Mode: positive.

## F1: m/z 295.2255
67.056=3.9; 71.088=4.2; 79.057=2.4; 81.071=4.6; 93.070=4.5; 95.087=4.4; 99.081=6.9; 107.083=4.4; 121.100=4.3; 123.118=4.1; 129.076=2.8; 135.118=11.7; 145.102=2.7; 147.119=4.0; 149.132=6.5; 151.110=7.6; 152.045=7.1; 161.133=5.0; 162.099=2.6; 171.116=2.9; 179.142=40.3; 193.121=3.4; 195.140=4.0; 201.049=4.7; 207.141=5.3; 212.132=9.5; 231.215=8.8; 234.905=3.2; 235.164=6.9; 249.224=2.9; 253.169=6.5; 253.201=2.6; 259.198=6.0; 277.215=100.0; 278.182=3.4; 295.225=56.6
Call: Mass differences fit H2O to 277.215. By mass alone: 149.132 C11H17+, 99.081 C6H11O+. No confident formula. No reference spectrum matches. tR 565 s.

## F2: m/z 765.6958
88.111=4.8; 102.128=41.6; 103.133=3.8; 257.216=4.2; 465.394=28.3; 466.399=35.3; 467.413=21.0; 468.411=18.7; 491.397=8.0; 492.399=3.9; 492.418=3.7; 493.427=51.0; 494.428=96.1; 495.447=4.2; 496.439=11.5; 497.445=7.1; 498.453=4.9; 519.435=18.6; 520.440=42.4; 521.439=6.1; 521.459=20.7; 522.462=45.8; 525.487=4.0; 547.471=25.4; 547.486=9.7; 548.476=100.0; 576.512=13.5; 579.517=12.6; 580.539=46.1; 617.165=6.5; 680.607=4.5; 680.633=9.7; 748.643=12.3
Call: Best ion formula, uncertain: C48H93O6+. tR 566 s.

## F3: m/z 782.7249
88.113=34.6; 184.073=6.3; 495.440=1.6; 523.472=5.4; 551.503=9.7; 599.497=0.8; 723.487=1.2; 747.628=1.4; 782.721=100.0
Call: Ion formula C48H96NO6+; adduct and structure open. tR 567 s.

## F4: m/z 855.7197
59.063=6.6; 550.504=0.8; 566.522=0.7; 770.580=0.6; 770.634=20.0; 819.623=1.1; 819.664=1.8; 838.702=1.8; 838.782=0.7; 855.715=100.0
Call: Ion formula C53H95N2O6+; adduct and structure open. This ion alone may not settle the call. tR 569 s.

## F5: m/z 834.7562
88.113=54.0; 521.454=7.8; 523.471=100.0 [C33H63O4+]; 547.472=4.2 [C35H63O4+]; 549.487=14.2 [C35H65O4+]; 561.453=5.1; 575.502=22.1 [C37H67O4+]; 577.517=24.6 [C37H69O4+]; 603.535=7.1 [C39H71O4+]; 817.688=22.0
Call: Best ion formula, uncertain: C52H100NO6+. Estimated probability 0.63. tR 574 s.

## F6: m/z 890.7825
545.456=23.0 [C35H61O4+]; 569.454=12.9; 571.472=4.5; 575.505=2.6; 577.518=29.8 [C37H69O4+]; 589.481=4.3 [C37H65O5+]; 591.497=100.0 [C37H67O5+]; 593.510=3.1; 595.470=5.9; 603.534=43.2 [C39H71O4+]; 617.512=51.4 [C39H69O5+]; 623.504=2.3; 645.485=5.4; 873.684=3.8; 873.750=28.0
Call: Best ion formula, uncertain: C55H104NO7+. tR 575 s.

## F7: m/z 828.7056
236.236=0.7 [C16H30N+]; 264.269=2.1 [C18H34N+]; 269.218=0.7; 287.240=1.0; 299.256=0.8; 325.279=0.7; 481.430=1.1; 507.439=15.1 [C32H59O4+]; 509.460=4.7 [C35H59NO+•]; 529.432=1.6; 530.533=2.2 [C36H68NO+]; 531.441=2.0 [C34H59O4+]; 533.456=1.2 [C34H61O4+]; 535.472=2.7 [C34H63O4+]; 543.444=1.3 [C35H59O4+]; 555.441=2.0 [C36H59O4+]; 557.459=1.3 [C36H61O4+]; 561.486=5.6 [C36H65O4+]; 569.455=3.4 [C37H61O4+]; 571.475=3.0 [C37H63O4+]; 573.489=1.8 [C37H65O4+]; 575.499=0.9; 583.470=1.5 [C38H63O4+]; 585.498=1.3; 589.518=0.8 [C38H69O4+]; 599.483=0.7; 601.524=0.7; 611.492=1.2; 611.511=1.3; 625.518=0.9 [C41H69O4+]; 746.634=4.3 [C46H84NO6+ loss of C6H10]; 793.670=0.7 [C52H89O5+ loss of H2O + NH3]; 810.773=14.8; 811.682=6.6 [C52H91O6+ loss of NH3]; 822.661=1.7; 828.706=100.0 [precursor]
Call: Best ion formula, uncertain: C52H94NO6+. Estimated probability 0.87. tR 581 s.

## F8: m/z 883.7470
59.063=5.2; 571.479=1.3; 573.487=2.2; 577.515=1.6 [C32H69N2O6+]; 578.515=2.3 [C36H68NO4+]; 590.530=0.6; 597.481=1.8; 603.503=0.7; 797.656=0.7; 798.663=23.1 [C50H88NO6+ loss of C5H11N]; 801.669=0.5; 839.663=0.6; 848.745=1.0; 851.755=0.6; 880.942=1.1; 883.746=100.0 [precursor]
Call: Best ion formula, uncertain: C55H99N2O6+. This ion alone may not settle the call. Estimated probability 0.66. tR 587 s.

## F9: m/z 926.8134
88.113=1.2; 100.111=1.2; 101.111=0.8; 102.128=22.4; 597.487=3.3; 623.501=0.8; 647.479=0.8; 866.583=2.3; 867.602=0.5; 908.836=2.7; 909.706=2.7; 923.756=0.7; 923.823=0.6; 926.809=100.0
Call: By mass alone: 102.128 C6H16N+, 88.113 C5H14N+. No confident formula. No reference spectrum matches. tR 587 s.

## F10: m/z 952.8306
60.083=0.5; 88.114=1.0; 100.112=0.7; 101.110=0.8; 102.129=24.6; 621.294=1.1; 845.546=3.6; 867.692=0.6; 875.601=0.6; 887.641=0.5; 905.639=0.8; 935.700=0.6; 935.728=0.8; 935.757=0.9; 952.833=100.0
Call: Best ion formula, uncertain: C61H110NO6+. A better scan would help confirm this. Estimated probability 0.80. tR 590 s.

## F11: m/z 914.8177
88.113=32.0; 601.516=7.4; 603.534=100.0 [C39H71O4+]; 615.498=6.8 [C39H67O5+]; 897.753=19.3
Call: C58H108NO6+; most likely C58H104O6 as [M+NH4]+. No structure assigned. A better scan would help confirm this. Estimated probability 0.75. tR 597 s.

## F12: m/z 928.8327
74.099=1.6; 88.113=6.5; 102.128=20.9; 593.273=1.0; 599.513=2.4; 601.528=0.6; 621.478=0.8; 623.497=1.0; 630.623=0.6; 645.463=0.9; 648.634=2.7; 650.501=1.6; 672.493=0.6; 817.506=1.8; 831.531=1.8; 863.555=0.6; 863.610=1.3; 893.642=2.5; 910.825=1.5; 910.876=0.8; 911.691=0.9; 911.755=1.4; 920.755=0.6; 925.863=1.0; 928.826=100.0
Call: By mass alone: 102.128 C6H16N+, 88.113 C5H14N+. No confident formula. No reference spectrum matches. tR 600 s.

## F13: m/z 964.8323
88.113=14.2; 214.153=0.7; 649.520=0.7 [C43H69O4+]; 656.493=0.7 [C40H66NO6+]; 705.473=0.6; 800.666=0.7; 800.691=1.3; 879.725=1.2; 929.777=0.8; 947.656=3.0; 947.690=0.8; 947.760=1.7; 947.798=0.9; 964.830=100.0 [precursor]
Call: Best ion formula, uncertain: C62H110NO6+. Estimated probability 0.73. tR 600 s.

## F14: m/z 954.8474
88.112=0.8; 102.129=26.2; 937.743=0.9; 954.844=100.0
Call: Best ion formula, uncertain: C61H112NO6+. A better scan would help confirm this. Estimated probability 0.88. tR 603 s.

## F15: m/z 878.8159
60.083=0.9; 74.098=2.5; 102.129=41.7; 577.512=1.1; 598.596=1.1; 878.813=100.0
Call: Best ion formula, uncertain: C55H108NO6+. Likely class: Glycerolipids. Estimated probability 0.81. tR 604 s.

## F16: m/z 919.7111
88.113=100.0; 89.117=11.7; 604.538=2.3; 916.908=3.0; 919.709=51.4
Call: Best ion formula, uncertain: C57H100KO6+. This ion alone may not settle the call. tR 617 s.

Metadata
Sample origin: Homo sapiens
Study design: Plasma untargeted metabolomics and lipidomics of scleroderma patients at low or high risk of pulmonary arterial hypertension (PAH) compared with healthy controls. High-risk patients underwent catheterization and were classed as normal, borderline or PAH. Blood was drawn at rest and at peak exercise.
Clinical group: healthy control
Material: plasma
Method: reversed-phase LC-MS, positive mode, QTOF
Treatment: rest
Title: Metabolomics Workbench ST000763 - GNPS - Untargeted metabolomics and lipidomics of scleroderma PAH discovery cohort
